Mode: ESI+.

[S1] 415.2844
50-100%: 165.0914 [C10H13O2+] | 5-20%: 164.0834 [C10H12O2+•] 166.0956 203.1067 [C13H15O2+] 205.1226 [C13H17O2+] 415.2814 [C26H39O4+ (precursor)] | 0-5%: 81.0700 95.0860
-> [M+H]+ of C26H38O4; best candidate, uncertain: 11'-Carboxy-alpha-tocotrienol, CC(=CCCC1(C)CCc2c(C)c(O)c(C)c(C)c2O1)CCC=C(C)CCC(=O)O. Likely class: Prenol lipids. Observed at 428 s.
Ranked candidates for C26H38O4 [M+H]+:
11'-Carboxy-alpha-tocotrienol, CC(=CCCC1(C)CCc2c(C)c(O)c(C)c(C)c2O1)CCC=C(C)CCC(=O)O 0.52
other 0.48

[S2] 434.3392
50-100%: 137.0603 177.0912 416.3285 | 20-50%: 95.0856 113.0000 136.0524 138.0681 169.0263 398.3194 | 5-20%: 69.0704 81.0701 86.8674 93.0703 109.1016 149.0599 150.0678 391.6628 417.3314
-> Mass differences fit H2O to 416.3285, 2 H2O to 398.3194. Fragments with one fitting formula: 137.0603 C8H9O2+, 109.1016 C8H13+, 95.0856 C7H11+, 93.0703 C7H9+, 81.0701 C6H9+, 69.0704 C5H9+. Formula candidates: C23H49NO4P+ (score 0.38, explains 82%); C25H44N3O3+ (score 0.10, explains 66%). Observed at 434 s.

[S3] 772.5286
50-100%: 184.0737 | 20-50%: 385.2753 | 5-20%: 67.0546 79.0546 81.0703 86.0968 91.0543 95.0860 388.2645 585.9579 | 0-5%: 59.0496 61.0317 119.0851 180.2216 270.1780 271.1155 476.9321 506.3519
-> Fragments with one fitting formula: 95.0860 C7H11+, 91.0543 C7H7+, 86.0968 C5H12N+, 81.0703 C6H9+, 79.0546 C6H7+, 67.0546 C5H7+. Observed at 483 s.

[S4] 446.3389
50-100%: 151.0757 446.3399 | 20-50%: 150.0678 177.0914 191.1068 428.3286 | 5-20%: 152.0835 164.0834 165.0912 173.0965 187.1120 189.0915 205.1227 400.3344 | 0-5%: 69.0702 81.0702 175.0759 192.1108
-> Mass differences fit H2O to 428.3286, CH2O2 to 400.3344. Formula candidates: C24H49NO4P+ (score 0.50, explains 94%); C26H44N3O3+ (score 0.49, explains 94%). Observed at 495 s.

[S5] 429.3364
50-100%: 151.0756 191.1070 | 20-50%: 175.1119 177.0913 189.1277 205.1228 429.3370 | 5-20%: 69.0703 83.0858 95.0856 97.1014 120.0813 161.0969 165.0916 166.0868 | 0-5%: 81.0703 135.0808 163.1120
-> Formula candidates: C28H45O3+ (score 0.81, explains 84%). If C28H45O3+: main product ions: 205.1228 C13H17O2+, 191.1070 C12H15O2+, 189.1277 C13H17O+, 177.0913 C11H13O2+, 175.1119 C12H15O+, 165.0916 C10H13O2+, 163.1120 C11H15O+, 161.0969 C11H13O+, 151.0756 C9H11O2+, 135.0808 C9H11O+, 97.1014 C7H13+, 95.0856 C7H11+, 83.0858 C6H11+, 81.0703 C6H9+, 69.0703 C5H9+. Observed at 496 s.

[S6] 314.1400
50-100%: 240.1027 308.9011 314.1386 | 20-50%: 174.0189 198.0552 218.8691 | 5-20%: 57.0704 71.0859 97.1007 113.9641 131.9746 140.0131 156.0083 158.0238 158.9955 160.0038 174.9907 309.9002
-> Fragments with one fitting formula: 97.1007 C7H13+, 71.0859 C5H11+, 57.0704 C4H9+. Observed at 499 s.

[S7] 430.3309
50-100%: 120.0810 [C8H10N+] 166.0864 [C9H12NO2+] | 5-20%: 329.3342 | 0-5%: 54.3571 60.6208 67.8460 73.6193 87.6995 104.6453
-> Composition C27H44NO3+; not identified further. Observed at 501 s.

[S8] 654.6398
50-100%: 60.0450 [C2H6NO+] 282.2792 [C18H36NO+] 636.6298 [C41H82NO3+ loss of H2O] | 20-50%: 264.2692 [C18H34N+] 300.2905 [C18H38NO2+] | 5-20%: 57.0704 [C4H9+] 59.0497 [C3H7O+] 71.0860 [C5H11+] 83.0860 [C6H11+] 95.0858 [C7H11+] 97.1016 [C7H13+] 172.9088 265.2524 [C18H33O+] 318.3004 [C18H40NO3+] 354.3713 381.9217 618.6157 637.6439
-> A weak lead: Cer 41:0;O3, C41H83NO4, [M+H]+. Observed at 518 s.

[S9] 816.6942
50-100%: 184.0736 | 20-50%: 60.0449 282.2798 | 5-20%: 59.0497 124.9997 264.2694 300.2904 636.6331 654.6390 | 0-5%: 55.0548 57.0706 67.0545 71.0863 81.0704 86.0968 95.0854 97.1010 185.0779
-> Mass differences fit C6H12O6 to 636.6331. Fragments with one fitting formula: 60.0449 C2H6NO+, 59.0497 C3H7O+. Observed at 543 s.

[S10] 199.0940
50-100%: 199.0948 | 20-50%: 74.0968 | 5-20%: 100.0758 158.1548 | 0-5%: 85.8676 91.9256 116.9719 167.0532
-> Unknown. Observed at 561 s.

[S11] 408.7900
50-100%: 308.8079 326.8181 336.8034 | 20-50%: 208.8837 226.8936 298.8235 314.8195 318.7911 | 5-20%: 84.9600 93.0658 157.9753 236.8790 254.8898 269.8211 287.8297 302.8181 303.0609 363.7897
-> Likely inorganic or metal-containing ion. Observed at 719 s.

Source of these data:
Species: Mus musculus
Acquired on: Q Exactive
Preparation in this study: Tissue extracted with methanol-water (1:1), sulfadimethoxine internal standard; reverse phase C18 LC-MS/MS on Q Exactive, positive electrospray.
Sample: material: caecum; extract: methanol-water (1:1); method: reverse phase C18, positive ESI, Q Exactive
Project: ABX 3D Mouse Plates 1-16
Accession: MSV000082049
